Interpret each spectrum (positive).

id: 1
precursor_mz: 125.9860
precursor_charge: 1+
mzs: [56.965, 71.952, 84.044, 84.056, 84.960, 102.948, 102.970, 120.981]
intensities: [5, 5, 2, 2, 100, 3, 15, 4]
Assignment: Probably not a sample metabolite as such: calcium adduct ion, CaC3H4NO2+. It comes off at 338 s.

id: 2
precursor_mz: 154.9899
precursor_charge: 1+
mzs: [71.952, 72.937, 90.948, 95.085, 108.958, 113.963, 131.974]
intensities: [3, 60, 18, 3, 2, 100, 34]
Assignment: Likely inorganic or metal-containing ion. It comes off at 292 s.

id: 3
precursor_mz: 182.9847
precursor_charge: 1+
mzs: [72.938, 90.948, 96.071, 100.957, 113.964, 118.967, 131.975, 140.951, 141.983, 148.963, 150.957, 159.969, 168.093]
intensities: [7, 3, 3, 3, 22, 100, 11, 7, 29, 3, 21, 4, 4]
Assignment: Likely inorganic or metal-containing ion. It comes off at 283 s.

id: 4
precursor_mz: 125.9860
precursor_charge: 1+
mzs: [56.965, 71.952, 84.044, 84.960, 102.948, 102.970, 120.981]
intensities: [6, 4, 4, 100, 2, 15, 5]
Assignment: Probably not a sample metabolite as such: calcium adduct ion, CaC3H4NO2+. It comes off at 350 s.

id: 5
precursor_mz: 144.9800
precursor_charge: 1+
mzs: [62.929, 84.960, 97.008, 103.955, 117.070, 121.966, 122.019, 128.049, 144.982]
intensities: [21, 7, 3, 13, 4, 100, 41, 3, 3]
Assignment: Likely inorganic or metal-containing ion. It comes off at 352 s.

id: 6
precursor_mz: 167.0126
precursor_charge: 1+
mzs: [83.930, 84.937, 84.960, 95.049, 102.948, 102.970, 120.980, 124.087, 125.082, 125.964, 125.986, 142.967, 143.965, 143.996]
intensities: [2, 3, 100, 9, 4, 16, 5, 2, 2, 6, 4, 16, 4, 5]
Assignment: Likely inorganic or metal-containing ion. It comes off at 341 s.

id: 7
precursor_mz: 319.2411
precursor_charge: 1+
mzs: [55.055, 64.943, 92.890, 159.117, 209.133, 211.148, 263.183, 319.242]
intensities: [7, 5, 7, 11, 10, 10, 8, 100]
ion: ["C4H7+", null, null, "C12H15+ (loss of C12H16)", "C16H17+ (loss of C8H14)", "C16H19+ (loss of C8H12)", null, "C24H31+ precursor"]
Assignment: Ion formula probably C24H31+. Another ion of the same compound would help confirm this. It comes off at 283 s.

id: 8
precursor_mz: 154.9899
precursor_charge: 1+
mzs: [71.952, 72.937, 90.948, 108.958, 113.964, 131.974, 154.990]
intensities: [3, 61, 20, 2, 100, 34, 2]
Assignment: Likely inorganic or metal-containing ion. It comes off at 336 s.

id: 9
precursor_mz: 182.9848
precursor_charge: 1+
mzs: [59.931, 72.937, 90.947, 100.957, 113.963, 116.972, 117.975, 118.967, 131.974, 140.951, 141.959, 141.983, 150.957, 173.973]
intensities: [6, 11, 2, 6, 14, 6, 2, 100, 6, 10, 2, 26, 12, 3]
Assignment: Likely inorganic or metal-containing ion. It comes off at 325 s.

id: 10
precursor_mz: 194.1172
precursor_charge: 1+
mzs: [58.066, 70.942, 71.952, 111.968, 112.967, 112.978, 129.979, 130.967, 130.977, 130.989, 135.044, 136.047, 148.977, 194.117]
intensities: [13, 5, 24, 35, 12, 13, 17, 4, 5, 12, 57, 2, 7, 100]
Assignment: Ion C11H16NO2+, likely [M]+ of C11H16NO2; structure open. It comes off at 315 s.

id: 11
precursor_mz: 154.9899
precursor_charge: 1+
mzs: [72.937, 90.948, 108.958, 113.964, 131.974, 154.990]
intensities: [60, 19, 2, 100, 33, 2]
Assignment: Likely inorganic or metal-containing ion. It comes off at 323 s.

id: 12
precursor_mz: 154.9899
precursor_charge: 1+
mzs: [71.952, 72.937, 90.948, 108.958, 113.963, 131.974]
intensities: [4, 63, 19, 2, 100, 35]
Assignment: Likely inorganic or metal-containing ion. It comes off at 278 s.

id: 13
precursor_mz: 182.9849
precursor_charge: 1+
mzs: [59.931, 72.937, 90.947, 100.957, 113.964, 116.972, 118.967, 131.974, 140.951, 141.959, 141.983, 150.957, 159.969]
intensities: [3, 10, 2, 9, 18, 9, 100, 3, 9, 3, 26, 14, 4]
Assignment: Likely inorganic or metal-containing ion. It comes off at 349 s.

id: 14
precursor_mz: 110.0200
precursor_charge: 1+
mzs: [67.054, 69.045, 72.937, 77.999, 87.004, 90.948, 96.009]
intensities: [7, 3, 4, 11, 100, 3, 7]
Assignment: Probably not a sample metabolite as such: magnesium adduct ion, MgC2H4N3O+. A better scan would help confirm this. It comes off at 290 s.

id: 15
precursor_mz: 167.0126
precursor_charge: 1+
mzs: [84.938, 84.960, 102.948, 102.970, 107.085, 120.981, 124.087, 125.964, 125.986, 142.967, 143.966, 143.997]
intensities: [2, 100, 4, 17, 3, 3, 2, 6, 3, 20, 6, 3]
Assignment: Likely inorganic or metal-containing ion. It comes off at 311 s.

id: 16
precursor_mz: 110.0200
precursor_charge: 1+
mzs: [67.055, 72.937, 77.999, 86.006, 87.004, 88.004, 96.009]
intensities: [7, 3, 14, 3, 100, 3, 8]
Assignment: Probably not a sample metabolite as such: magnesium adduct ion, MgC2H4N3O+. A better scan would help confirm this. It comes off at 301 s.

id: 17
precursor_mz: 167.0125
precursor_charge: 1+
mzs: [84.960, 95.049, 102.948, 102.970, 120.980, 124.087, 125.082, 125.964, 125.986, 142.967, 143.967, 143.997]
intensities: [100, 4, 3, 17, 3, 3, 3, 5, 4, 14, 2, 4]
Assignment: Likely inorganic or metal-containing ion. It comes off at 355 s.

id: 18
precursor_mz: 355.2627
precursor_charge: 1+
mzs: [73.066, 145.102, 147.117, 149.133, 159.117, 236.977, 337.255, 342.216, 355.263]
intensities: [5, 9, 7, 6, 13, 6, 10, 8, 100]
ion: [null, "C11H13+", "C11H15+", "C11H17+", "C12H15+ (loss of C12H20O2)", null, null, null, "C24H35O2+ precursor"]
Assignment: Ion formula probably C24H35O2+. It comes off at 338 s.
Ranked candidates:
  CC1(C2CCC3C4CC=C5CC(O)CCC5(C)C4CCC32C)CCC(=O)O1 as [M+H-H2O]+, p=0.15
  CCC12CCC3C(CC=C4C=C(C)CCC43C)C1CCC21CCC(=O)O1 as [M+H]+, p=0.05
  other, p=0.80

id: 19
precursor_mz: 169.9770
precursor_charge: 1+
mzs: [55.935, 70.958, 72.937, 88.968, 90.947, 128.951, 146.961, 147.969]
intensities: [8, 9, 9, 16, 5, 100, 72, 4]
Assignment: Likely inorganic or metal-containing ion. It comes off at 340 s.

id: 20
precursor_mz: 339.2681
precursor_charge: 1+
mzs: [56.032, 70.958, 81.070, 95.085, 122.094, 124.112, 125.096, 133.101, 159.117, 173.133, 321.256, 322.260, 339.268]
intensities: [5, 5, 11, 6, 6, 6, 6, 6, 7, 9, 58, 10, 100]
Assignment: Ion formula probably C24H35O+. It comes off at 300 s.

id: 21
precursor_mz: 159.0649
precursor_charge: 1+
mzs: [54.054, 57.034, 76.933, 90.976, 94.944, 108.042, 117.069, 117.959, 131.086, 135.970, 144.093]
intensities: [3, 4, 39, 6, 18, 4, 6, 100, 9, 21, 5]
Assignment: Likely inorganic or metal-containing ion. It comes off at 355 s.

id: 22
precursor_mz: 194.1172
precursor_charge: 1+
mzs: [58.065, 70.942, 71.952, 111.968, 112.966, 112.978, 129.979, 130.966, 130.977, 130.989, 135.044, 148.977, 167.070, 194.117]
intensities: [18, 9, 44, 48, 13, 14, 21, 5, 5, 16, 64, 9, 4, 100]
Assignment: Ion C11H16NO2+, likely [M]+ of C11H16NO2; structure open. It comes off at 338 s.

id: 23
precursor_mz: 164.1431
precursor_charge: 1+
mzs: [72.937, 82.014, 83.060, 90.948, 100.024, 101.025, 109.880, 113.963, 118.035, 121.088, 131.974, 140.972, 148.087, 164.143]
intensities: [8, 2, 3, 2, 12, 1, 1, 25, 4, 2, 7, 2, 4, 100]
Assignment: Likely inorganic or metal-containing ion. A better scan would help confirm this. It comes off at 341 s.

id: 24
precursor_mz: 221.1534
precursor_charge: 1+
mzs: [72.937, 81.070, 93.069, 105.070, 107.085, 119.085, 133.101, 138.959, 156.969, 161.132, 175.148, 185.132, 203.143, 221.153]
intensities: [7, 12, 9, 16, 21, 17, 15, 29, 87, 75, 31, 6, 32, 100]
ion: [null, "C6H9+ (loss of C8H12O2)", "C7H9+ (loss of C7H12O2)", "C8H9+ (loss of C6H12O2)", "C8H11+ (loss of C6H10O2)", "C9H11+ (loss of C5H10O2)", "C10H13+ (loss of C4H8O2)", null, null, "C12H17+ (loss of C2H4O2)", "C13H19+ (loss of CH2O2)", "C14H17+ (loss of 2 H2O)", "C14H19O+ (loss of H2O)", "C14H21O2+ precursor"]
Assignment: Ion C14H21O2+, likely [M+H]+ of C14H20O2; structure open. It comes off at 320 s.
Ranked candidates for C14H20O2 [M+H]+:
  C=C1CCCC2(C)CC3OC(=O)CC3CC12, p=0.10
  other, p=0.90

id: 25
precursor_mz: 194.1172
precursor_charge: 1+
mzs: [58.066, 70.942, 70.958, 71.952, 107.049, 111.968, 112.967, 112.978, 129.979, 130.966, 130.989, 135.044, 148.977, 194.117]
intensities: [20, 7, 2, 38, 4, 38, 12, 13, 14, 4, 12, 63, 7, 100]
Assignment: Ion C11H16NO2+, likely [M]+ of C11H16NO2; structure open. It comes off at 297 s.

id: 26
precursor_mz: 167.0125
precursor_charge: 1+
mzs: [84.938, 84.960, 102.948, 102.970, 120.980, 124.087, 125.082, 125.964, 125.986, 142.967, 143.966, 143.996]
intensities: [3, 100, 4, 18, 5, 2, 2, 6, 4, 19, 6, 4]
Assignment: Likely inorganic or metal-containing ion. It comes off at 285 s.

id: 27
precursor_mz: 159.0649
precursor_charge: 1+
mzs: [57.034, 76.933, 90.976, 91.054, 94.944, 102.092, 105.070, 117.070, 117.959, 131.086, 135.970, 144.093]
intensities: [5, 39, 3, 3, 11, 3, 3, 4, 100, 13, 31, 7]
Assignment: Likely inorganic or metal-containing ion. It comes off at 318 s.

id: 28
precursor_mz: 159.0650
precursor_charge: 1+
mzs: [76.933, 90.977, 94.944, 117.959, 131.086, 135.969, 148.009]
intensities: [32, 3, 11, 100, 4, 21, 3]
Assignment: Likely inorganic or metal-containing ion. It comes off at 331 s.

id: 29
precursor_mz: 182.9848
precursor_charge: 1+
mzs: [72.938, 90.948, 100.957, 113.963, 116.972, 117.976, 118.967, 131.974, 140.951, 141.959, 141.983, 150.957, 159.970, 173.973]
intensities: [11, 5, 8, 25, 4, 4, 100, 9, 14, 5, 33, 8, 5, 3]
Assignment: Likely inorganic or metal-containing ion. It comes off at 296 s.

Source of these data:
Organism or sample type: Rattus norvegicus
Acquired on: Q Exactive
Extract: 50% MeOH
Material: cecum
Setting: site MI
Method: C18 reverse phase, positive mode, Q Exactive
Data set: CMI - SEED - Cecum Metabolomics
